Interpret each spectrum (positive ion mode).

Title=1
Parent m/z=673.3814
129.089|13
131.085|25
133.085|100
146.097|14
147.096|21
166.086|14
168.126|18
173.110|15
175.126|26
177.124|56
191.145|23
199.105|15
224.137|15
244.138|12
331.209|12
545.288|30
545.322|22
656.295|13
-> By mass alone: 146.097 C10H12N+, 131.085 C10H11+. Retention 416 s.

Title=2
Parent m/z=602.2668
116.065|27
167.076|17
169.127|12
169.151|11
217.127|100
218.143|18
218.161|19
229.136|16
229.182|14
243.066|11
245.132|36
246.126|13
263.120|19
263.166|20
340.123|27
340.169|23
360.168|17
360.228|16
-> Best ion formula, uncertain: C29H40N5O7S+. This scan alone may not settle the call. Retention 339 s.
Candidates for C29H39N5O7S [M+H]+, with the chance of each: CSCCC(NC(=O)C1CCC(=O)N1)C(=O)N1CCCC1C(=O)NC(Cc1ccccc1)C(=O)N1CCCC1C(=O)O (in silico) 12% | none of these 88%
Fragment ions: 167.076 C9H13NS+• | 218.143 C8H20N5S+ | 218.161 C8H20N5O2+ | 229.136 C11H21N2OS+ | 229.182 C16H23N+• | 246.126 C10H20N3O2S+ | 340.123 C17H18N5OS+ | 360.228 C20H30N3O3+

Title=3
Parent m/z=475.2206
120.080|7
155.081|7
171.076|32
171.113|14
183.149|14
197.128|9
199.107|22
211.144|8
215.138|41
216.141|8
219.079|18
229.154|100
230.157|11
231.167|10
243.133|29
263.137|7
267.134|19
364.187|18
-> Best ion formula, uncertain: C20H35N4O7S+. Retention 272 s.
Fragment ions: 155.081 C7H11N2O2+ | 171.076 C7H11N2O3+ | 171.113 C8H15N2O2+ | 183.149 C10H19N2O+ | 197.128 C10H17N2O2+ | 199.107 C9H15N2O3+ | 211.144 C11H19N2O2+ | 219.079 C8H15N2O3S+ | 229.154 C11H21N2O3+ | 243.133 C11H19N2O4+ | 267.134 C13H19N2O4+ | 364.187 C18H26N3O5+ loss of C2H9NO2S

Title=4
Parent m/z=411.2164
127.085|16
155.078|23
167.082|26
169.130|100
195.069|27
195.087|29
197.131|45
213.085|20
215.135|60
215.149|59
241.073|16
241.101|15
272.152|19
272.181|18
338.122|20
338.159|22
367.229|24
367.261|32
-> By mass alone: 167.082 C8H11N2O2+. Retention 331 s.

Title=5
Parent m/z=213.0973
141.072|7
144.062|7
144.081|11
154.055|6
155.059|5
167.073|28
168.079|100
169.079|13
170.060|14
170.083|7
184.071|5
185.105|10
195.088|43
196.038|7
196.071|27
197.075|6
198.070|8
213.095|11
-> Losses from the precursor: NH3 to 196.071. Retention 360 s.

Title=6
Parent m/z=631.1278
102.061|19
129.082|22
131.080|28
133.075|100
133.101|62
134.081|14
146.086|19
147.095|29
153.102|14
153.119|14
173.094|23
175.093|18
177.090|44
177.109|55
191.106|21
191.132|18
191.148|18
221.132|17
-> By mass alone: 133.101 C10H13+, 133.075 C8H9N2+. Retention 414 s.

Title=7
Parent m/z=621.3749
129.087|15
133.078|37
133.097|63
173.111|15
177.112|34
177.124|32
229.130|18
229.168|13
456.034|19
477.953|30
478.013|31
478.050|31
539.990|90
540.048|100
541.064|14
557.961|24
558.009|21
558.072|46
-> By mass alone: 133.097 C5H13N2O2+. Retention 396 s.

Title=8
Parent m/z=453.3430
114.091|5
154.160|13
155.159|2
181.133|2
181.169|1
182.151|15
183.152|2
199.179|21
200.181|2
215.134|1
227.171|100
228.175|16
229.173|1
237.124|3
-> Ion formula C24H45N4O4+; adduct and structure open. This ion alone may not settle the call. Much of the strong signal is not assigned to this ion. Retention 349 s.

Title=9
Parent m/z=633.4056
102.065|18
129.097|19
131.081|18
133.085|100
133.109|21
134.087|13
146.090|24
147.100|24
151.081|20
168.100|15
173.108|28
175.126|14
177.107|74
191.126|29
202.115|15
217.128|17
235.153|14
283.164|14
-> By mass alone: 131.081 C5H11N2O2+. Retention 406 s.

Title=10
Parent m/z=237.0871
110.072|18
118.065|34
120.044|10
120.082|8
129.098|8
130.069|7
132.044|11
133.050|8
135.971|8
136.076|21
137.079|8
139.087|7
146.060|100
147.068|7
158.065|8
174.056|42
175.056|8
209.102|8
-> [M+H]+ of C11H12N2O4, probably Formylkynurenine, NC(CC(=O)c1ccccc1NC=O)C(=O)O. Likely class: Organooxygen compounds. Retention 177 s.
Candidates for C11H12N2O4 [M+H]+, with the chance of each: Formylkynurenine, NC(CC(=O)c1ccccc1NC=O)C(=O)O 90% | none of these 10%
Fragment ions: 118.065 C8H8N+ loss of C3H5NO4 | 120.044 C7H6NO+ loss of C4H7NO3 | 132.044 C8H6NO+ loss of C3H7NO3 | 133.050 C5H9O4+ loss of C6H4N2 | 136.076 C8H10NO+ loss of C3H3NO3 | 139.087 C7H11N2O+ loss of C4H2O3 | 146.060 C9H8NO+ loss of C2H5NO3 | 174.056 C10H8NO2+ loss of CH5NO2

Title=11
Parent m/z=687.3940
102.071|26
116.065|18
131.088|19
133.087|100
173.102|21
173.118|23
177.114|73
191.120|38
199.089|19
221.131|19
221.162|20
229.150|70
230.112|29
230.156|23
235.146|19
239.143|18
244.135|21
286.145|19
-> By mass alone: 173.118 C9H17O3+, 173.102 C6H13N4O2+, 133.087 C6H13O3+. Retention 394 s.

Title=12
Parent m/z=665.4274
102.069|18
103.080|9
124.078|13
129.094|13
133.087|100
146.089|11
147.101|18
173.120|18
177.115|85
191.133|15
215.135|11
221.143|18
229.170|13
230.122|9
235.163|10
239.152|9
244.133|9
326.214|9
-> No annotation. Retention 395 s.

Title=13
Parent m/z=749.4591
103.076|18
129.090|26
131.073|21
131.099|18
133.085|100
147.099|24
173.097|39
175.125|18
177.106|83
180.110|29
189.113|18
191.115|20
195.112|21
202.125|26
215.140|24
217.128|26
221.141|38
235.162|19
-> By mass alone: 103.076 C5H11O2+. Retention 402 s.

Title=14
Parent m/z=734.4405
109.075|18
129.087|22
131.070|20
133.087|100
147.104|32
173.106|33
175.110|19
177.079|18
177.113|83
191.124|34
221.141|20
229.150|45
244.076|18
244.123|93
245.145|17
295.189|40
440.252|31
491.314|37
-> Ion C36H60N7O9+, likely [M+H]+ of C36H59N7O9; structure open. This scan alone may not settle the call. Retention 400 s.
Fragment ions: 109.075 C6H9N2+ | 131.070 C6H11O3+ | 147.104 C10H13N+• | 175.110 C10H13N3+• | 177.079 C10H11NO2+• | 244.076 C17H10NO+ | 440.252 C20H34N5O6+

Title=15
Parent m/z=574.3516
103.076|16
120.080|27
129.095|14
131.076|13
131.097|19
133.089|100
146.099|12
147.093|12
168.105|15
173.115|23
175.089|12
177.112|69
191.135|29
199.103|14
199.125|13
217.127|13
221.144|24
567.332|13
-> By mass alone: 103.076 C5H11O2+. Retention 402 s.

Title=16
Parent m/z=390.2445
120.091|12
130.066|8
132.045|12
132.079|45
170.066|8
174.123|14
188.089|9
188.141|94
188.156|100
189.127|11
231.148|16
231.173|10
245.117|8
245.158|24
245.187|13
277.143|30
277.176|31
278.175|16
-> By mass alone: 174.123 C7H16N3O2+, 130.066 C9H8N+. Retention 398 s.

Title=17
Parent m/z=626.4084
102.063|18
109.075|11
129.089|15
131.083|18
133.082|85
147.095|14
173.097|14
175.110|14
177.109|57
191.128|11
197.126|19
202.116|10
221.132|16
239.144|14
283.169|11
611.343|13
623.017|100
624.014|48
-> No annotation. Retention 406 s.

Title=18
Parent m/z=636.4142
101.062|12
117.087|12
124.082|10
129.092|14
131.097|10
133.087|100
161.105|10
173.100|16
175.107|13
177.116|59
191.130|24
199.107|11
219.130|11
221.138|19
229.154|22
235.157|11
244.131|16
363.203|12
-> By mass alone: 129.092 C7H13O2+. Retention 395 s.

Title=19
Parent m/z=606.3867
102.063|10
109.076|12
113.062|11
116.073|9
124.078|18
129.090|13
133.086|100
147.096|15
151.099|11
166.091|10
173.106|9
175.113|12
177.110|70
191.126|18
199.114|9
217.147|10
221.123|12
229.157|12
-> By mass alone: 133.086 C6H13O3+, 109.076 C6H9N2+. Retention 401 s.

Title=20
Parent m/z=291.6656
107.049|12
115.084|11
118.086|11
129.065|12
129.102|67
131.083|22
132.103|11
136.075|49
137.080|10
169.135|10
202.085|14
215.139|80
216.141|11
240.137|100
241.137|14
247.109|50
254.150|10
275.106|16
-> Unknown. Retention 180 s.

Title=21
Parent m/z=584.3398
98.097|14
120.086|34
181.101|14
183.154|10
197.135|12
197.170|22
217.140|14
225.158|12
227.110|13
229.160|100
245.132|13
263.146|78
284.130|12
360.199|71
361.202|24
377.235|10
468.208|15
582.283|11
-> By mass alone: 98.097 C6H12N+. Retention 354 s.

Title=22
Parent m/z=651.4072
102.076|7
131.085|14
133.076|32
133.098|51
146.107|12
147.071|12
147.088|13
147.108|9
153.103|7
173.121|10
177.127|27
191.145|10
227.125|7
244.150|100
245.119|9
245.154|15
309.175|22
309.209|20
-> By mass alone: 133.076 C8H9N2+, 131.085 C10H11+. Retention 412 s.

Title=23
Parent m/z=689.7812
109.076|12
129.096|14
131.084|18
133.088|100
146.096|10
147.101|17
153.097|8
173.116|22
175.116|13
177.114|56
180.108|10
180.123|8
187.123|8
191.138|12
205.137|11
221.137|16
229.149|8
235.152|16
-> By mass alone: 146.096 C10H12N+, 109.076 C6H9N2+. Retention 411 s.

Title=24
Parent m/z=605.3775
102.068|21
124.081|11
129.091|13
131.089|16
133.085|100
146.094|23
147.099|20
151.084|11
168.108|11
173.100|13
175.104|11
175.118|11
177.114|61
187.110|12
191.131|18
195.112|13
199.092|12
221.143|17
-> By mass alone: 129.091 C7H13O2+. Retention 408 s.

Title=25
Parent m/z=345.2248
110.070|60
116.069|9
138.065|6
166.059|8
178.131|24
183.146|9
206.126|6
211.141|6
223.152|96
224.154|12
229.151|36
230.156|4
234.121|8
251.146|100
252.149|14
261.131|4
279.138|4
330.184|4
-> Likely magnesium adduct ion: MgC13H34N2O5Na+. Retention 279 s.

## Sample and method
Species: Staphylococcus aureus
MS platform: maXis
Preparation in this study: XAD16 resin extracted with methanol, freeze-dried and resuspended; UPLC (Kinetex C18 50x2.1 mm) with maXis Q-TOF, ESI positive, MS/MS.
Medium: BHI with XAD16
Setting: anaerobic
Treatment: monoculture
Method: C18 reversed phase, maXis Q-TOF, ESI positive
Strain: JE2
Extract: methanol-water (4:1)
Material: culture XAD16 extract
Dataset: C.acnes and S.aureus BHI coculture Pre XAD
